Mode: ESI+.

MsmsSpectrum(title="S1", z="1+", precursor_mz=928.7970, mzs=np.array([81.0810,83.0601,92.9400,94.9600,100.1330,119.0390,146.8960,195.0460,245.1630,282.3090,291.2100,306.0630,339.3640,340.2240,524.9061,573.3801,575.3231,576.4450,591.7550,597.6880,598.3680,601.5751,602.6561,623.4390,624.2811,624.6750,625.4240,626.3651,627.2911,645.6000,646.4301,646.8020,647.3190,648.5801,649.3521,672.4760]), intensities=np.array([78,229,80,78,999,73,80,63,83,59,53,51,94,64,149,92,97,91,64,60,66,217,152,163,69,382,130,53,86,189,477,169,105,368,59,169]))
Tentative composition C58H106NO7+. It comes off at 2430 s.

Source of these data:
Source: Homo sapiens
MS platform: Orbitrap Eclipse
Sample metadata: material: plasma (NIST SRM 1950 reference material); method: MS/MS in quadrupole linear ion trap
Dataset: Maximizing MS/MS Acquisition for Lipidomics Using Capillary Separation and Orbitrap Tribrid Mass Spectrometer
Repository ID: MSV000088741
